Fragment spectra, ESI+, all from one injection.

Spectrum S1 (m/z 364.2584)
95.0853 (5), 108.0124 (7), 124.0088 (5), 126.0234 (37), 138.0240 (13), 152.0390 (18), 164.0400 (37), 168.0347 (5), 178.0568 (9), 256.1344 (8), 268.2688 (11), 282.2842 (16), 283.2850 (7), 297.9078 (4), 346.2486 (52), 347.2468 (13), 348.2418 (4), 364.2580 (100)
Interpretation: Losses from the precursor: H2O to 346.2486. Small ions: 95.0853 C7H11+. RT = 377 s

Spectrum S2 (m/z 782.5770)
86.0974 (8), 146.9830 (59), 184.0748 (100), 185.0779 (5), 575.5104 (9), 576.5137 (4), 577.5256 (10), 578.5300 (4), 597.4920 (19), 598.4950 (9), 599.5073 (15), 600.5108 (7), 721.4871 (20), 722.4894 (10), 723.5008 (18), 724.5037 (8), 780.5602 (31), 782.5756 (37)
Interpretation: Best ion formula, uncertain: C44H81NO8P+. Likely class: Glycerophospholipids. Confidence 0.70. RT = 573 s.
Annotated peaks: m/z 86.0974 C5H12N+; m/z 576.5137 C33H71NO4P+; m/z 577.5256 C40H67NO+•; m/z 723.5008 C41H72O8P+ loss of C3H9N; m/z 782.5756 C44H81NO8P+ (precursor)

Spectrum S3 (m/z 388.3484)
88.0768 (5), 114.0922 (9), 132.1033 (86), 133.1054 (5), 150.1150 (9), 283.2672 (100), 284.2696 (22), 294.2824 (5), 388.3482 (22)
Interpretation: Small ions: 114.0922 C6H12NO+, 88.0768 C4H10NO+. RT = 401 s

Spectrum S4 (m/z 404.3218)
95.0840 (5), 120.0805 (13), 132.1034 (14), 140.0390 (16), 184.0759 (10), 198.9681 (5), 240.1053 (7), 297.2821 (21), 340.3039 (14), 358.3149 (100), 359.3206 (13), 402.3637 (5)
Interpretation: Formula candidates: C22H46NO3S+ (score 0.13, explains 53%). Losses from the precursor: CH2O2 to 358.3149. Small ions: 120.0805 C8H10N+. RT = 422 s

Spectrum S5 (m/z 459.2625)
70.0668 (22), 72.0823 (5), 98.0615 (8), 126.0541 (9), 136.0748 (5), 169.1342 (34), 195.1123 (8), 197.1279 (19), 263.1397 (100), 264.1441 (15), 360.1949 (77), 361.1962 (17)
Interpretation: C24H35N4O5+; most likely C24H34N4O5 as [M+H]+. No structure assigned. Likely class: Polypeptides. This scan alone may not settle the call. Confidence 0.92. RT = 193 s.
Possible structures for C24H34N4O5 [M+H]+ (probability): 0.20 CC(C)C(N)C(=O)N1CCCC1C(=O)N1CCCC1C(=O)NC(Cc1ccccc1)C(=O)O (in silico); 0.80 something else
Annotated peaks: m/z 169.1342 C9H17N2O+; m/z 195.1123 C10H15N2O2+; m/z 197.1279 C10H17N2O2+; m/z 263.1397 C14H19N2O3+

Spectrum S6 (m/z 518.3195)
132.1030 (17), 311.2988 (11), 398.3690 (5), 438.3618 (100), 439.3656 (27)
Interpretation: Losses from the precursor: SO3 to 438.3618. Small ions: 132.1030 C6H14NO2+. RT = 453 s

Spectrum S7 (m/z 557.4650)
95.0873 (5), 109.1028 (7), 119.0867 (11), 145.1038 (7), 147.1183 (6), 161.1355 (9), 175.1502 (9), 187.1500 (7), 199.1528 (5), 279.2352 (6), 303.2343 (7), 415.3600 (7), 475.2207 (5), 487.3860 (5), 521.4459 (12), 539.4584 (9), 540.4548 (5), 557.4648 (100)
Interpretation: Losses from the precursor: 2 H2O to 521.4459. Small ions: 119.0867 C9H11+. RT = 390 s

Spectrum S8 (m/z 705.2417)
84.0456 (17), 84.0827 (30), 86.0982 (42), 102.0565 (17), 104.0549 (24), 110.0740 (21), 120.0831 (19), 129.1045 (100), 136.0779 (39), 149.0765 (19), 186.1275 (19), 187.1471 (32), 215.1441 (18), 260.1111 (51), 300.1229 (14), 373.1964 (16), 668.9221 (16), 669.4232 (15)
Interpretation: Small ions: 84.0456 C4H6NO+. RT = 237 s

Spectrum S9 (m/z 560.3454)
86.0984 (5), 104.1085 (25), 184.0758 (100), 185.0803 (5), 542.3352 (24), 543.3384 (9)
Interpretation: Formula candidates: C28H50NO10+ (score 0.74, explains 63%). Top candidate: [M+H]+ of C28H49NO10. Under C28H50NO10+: main product ions: 542.3352 C28H48NO9+, 184.0758 C12H10NO+. Losses from the precursor: H2O to 542.3352. RT = 324 s

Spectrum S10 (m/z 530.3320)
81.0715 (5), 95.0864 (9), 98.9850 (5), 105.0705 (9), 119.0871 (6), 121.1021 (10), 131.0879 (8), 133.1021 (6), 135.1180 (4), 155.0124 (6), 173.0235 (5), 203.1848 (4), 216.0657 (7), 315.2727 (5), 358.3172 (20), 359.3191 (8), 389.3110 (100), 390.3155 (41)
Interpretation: Losses from the precursor: C2H8NO4P to 389.3110. Small ions: 133.1021 C10H13+, 121.1021 C9H13+, 105.0705 C8H9+, 95.0864 C7H11+. RT = 399 s

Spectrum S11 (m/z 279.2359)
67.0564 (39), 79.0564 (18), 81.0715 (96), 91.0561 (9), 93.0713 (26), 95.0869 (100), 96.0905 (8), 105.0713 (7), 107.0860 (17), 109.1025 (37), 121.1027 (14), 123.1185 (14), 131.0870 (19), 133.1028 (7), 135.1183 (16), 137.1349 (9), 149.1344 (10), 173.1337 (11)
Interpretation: Unassigned. RT = 388 s

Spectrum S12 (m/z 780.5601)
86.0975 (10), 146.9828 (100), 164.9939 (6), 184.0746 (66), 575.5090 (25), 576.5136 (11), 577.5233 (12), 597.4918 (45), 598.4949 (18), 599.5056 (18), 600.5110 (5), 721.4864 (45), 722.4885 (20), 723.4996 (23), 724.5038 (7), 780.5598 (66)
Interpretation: Losses from the precursor: C3H9N to 721.4864. Small ions: 86.0975 C5H12N+. RT = 578 s

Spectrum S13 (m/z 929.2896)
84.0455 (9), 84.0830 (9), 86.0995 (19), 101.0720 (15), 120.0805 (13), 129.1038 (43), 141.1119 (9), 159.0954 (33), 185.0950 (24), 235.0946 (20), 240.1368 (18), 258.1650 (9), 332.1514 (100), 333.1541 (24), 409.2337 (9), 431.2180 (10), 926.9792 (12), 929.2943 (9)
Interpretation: Small ions: 120.0805 C8H10N+, 101.0720 C4H9N2O+, 84.0455 C4H6NO+. RT = 255 s

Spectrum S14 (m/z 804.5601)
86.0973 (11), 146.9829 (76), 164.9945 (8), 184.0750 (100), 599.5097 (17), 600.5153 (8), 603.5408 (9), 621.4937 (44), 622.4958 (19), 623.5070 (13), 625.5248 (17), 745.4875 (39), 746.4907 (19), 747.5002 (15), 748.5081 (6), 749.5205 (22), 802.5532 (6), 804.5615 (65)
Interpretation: Losses from the precursor: C3H9N to 745.4875. Small ions: 86.0973 C5H12N+. RT = 506 s

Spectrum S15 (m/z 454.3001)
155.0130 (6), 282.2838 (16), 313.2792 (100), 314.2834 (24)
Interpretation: Formula candidates: C25H44NO4S+ (score 0.11, explains 66%). Losses from the precursor: C2H8NO4P to 313.2792. RT = 383 s

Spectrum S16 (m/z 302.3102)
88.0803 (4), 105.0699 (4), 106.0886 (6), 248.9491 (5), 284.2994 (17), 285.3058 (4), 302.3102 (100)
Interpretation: Losses from the precursor: H2O to 284.2994. RT = 351 s

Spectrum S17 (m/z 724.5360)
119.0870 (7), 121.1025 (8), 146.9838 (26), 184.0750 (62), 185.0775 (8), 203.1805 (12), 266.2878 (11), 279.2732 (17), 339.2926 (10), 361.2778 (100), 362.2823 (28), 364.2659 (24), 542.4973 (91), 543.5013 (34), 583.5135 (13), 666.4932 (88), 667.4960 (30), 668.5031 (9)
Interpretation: Small ions: 121.1025 C9H13+. RT = 502 s

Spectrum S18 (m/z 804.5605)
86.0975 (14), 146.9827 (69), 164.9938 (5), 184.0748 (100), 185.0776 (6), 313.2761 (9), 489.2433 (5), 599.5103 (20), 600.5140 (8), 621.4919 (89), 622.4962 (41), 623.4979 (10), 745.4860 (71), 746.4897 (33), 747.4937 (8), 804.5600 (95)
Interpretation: Probably PC 38:7, C46H78NO8P, as [M+H]+. This scan alone may not settle the call. Confidence 0.80. RT = 543 s.
Annotated peaks: m/z 86.0975 C5H12N+; m/z 313.2761 C19H37O3+; m/z 489.2433 C27H38O6P+; m/z 745.4860 C43H70O8P+ loss of C3H9N; m/z 804.5600 C46H79NO8P+ (precursor)

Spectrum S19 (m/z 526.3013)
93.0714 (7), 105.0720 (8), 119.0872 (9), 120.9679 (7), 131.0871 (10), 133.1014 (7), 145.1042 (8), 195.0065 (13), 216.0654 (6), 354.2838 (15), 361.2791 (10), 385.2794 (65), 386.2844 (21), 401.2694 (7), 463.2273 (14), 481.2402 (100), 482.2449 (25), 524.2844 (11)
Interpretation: Small ions: 133.1014 C10H13+. RT = 372 s

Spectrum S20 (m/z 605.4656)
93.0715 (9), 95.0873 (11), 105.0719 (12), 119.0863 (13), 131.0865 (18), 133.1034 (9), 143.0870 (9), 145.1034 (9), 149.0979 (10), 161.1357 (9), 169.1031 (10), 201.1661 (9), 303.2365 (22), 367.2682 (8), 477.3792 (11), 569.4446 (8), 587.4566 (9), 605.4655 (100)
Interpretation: Possibly a dimer of the ion at 303.2365. Losses from the precursor: H2O to 587.4566, 2 H2O to 569.4446. Small ions: 131.0865 C10H11+, 119.0863 C9H11+. RT = 403 s

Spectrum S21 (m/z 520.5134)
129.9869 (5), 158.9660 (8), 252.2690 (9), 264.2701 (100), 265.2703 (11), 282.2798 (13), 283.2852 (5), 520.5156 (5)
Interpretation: Probably Cer 34:1;O2, C34H67NO3, as [M+H-H2O]+. Confidence 0.71. RT = 653 s.
Annotated peaks: m/z 252.2690 C17H34N+; m/z 264.2701 C18H34N+; m/z 282.2798 C18H36NO+; m/z 520.5156 C34H66NO2+ (precursor)

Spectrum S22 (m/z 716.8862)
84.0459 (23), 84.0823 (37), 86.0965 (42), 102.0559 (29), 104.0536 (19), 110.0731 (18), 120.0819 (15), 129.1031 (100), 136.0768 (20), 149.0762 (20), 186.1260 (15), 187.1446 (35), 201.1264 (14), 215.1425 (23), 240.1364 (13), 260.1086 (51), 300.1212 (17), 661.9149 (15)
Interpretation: Small ions: 136.0768 C8H10NO+, 129.1031 C6H13N2O+, 120.0819 C8H10N+, 102.0559 C4H8NO2+, 86.0965 C5H12N+. RT = 238 s

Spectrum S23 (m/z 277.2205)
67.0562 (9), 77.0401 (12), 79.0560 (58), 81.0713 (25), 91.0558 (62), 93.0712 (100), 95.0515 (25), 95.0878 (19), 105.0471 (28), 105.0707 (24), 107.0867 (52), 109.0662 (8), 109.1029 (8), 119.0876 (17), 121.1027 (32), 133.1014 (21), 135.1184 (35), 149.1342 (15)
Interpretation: Unassigned. RT = 372 s

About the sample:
Organism: Mus musculus
MS platform: impact
Preparation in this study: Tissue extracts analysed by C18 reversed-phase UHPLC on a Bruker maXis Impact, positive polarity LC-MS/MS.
Treatment: Candida colonization
Method: C18 RP-UHPLC positive maXis Impact
Material: uterus
Keywords: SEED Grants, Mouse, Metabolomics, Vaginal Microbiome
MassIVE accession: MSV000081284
